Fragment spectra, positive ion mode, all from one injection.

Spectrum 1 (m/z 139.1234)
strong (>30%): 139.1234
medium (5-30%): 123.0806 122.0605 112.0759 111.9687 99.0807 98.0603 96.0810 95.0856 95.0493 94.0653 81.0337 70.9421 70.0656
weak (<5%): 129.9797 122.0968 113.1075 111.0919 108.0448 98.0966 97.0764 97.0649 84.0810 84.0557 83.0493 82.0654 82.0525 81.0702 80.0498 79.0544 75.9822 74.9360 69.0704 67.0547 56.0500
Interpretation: The ion is C8H15N2+. A better scan would help confirm this. Retention time: 1.1 min.

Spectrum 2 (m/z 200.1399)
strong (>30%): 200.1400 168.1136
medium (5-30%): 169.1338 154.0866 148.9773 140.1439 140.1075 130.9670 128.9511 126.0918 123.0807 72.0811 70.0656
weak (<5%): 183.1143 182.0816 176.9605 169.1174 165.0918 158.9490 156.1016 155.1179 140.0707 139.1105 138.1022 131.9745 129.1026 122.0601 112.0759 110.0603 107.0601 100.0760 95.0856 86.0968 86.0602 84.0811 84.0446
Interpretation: Best ion formula, uncertain: C9H18N3O2+. This spectrum alone may not be enough to confirm it. Estimated probability 0.72. Retention time: 1.1 min.
Peak formulas, by exact mass: 200.1400 C9H18N3O2+ precursor | 168.1136 C8H14N3O+ | 156.1016 C8H14NO2+ | 155.1179 C8H15N2O+ | 154.0866 C8H12NO2+ | 140.1075 C8H14NO+ | 140.0707 C7H10NO2+ | 138.1022 C7H12N3+ | 129.1026 C6H13N2O+ | 126.0918 C7H12NO+ | 123.0807 C8H11O+ | 122.0601 C7H8NO+ | 112.0759 C6H10NO+ | 110.0603 C6H8NO+ | 107.0601 C6H7N2+ | 100.0760 C5H10NO+ | 95.0856 C7H11+ | 86.0968 C5H12N+ | 86.0602 C4H8NO+ | 84.0811 C5H10N+ | 84.0446 C4H6NO+ | 72.0811 C4H10N+ | 70.0656 C4H8N+

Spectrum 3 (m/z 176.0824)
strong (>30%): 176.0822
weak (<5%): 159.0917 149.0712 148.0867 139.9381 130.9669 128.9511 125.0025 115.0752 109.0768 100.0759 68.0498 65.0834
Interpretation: Best ion formula, uncertain: C9H10N3O+. A better scan would help confirm this. Retention time: 1.1 min.

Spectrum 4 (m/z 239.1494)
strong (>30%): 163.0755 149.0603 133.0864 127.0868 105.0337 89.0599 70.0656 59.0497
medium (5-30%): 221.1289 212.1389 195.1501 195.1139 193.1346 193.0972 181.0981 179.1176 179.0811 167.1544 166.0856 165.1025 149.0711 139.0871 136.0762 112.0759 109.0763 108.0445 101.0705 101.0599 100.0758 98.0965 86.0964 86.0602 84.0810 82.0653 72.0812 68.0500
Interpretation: Fragments with one fitting formula: 167.1544 C10H19N2+, 165.1025 C9H13N2O+, 139.0871 C7H11N2O+, 136.0762 C8H10NO+, 133.0864 C6H13O3+, 127.0868 C6H11N2O+, 112.0759 C6H10NO+, 109.0763 C6H9N2+, 108.0445 C6H6NO+, 100.0758 C5H10NO+, 98.0965 C6H12N+, 89.0599 C4H9O2+, 86.0964 C5H12N+, 86.0602 C4H8NO+, 84.0810 C5H10N+, 82.0653 C5H8N+, 72.0812 C4H10N+, 70.0656 C4H8N+, 68.0500 C4H6N+, 59.0497 C3H7O+. Retention time: 1.1 min.

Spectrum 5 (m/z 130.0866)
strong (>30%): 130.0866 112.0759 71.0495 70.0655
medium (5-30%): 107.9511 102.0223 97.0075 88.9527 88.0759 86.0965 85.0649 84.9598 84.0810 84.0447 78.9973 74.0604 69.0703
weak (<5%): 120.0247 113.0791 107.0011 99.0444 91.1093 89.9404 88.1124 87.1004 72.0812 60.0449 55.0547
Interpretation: Likely formula C6H11NO2 ([M+H]+, ion C6H12NO2+). Estimated probability 0.78. Retention time: 1.1 min.
Peak formulas, by exact mass: 130.0866 C6H12NO2+ precursor | 112.0759 C6H10NO+ | 88.0759 C4H10NO+ | 86.0965 C5H12N+ | 85.0649 C5H9O+ | 84.0810 C5H10N+ | 84.0447 C4H6NO+ | 74.0604 C3H8NO+ | 72.0812 C4H10N+ | 71.0495 C4H7O+ | 70.0655 C4H8N+ | 69.0703 C5H9+ | 60.0449 C2H6NO+

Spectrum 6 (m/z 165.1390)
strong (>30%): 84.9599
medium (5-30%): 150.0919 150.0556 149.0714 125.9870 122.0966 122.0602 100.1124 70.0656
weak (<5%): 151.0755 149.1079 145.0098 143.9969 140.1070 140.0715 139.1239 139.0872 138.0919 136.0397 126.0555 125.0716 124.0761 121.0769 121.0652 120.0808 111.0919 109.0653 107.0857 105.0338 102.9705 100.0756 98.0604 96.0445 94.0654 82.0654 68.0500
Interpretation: Best ion formula, uncertain: C10H17N2+. A better scan would help confirm this. Much of the strong signal is not assigned to this ion. Retention time: 1.2 min.

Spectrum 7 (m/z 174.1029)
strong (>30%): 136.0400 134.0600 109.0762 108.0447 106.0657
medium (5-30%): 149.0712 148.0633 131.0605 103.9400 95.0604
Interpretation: Best ion formula, uncertain: C10H12N3+. Much of the strong signal is not assigned to this ion. Retention time: 1.2 min.

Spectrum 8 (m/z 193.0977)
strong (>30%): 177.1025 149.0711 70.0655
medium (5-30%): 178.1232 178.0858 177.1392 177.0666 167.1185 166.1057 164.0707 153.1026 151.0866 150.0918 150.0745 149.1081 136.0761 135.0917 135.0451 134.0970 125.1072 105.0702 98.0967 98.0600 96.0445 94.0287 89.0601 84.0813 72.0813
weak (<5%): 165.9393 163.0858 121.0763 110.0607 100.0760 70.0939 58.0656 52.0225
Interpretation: Best ion formula, uncertain: C10H13N2O2+. A better scan would help confirm this. Estimated probability 0.83. Retention time: 1.1 min.
Peak formulas, by exact mass: 177.0666 C9H9N2O2+ | 164.0707 C9H10NO2+ | 151.0866 C8H11N2O+ | 150.0918 C9H12NO+ | 149.1081 C9H13N2+ | 149.0711 C8H9N2O+ | 136.0761 C8H10NO+ | 135.0917 C8H11N2+ | 135.0451 C8H7O2+ | 134.0970 C9H12N+ | 110.0607 C6H8NO+ | 105.0702 C8H9+ | 100.0760 C5H10NO+ | 98.0600 C5H8NO+ | 96.0445 C5H6NO+ | 94.0287 C5H4NO+ | 84.0813 C5H10N+ | 72.0813 C4H10N+ | 70.0655 C4H8N+ | 58.0656 C3H8N+
Possible structures (probability): 0.09 O=C1C2CCCN2C(=O)C2=CCCN12 as [M+H]+ (in silico) | 0.03 Pelopurin A, O=C1C2CCCN2C(=O)C2(O)CCCN12 as [M+H-H2O]+ | 0.88 other

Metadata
Organism or sample type: Homo sapiens
Mass spectrometer: Q Exactive
Preparation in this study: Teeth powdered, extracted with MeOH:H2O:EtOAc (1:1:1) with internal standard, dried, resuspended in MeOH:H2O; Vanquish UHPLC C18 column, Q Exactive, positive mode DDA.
Material: tooth crown (enamel and dentin)
Method: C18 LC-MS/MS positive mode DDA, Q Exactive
Treatment: peroxymonosulfate bleaching
Dataset: phase 3 300 human teeth samples
Accession: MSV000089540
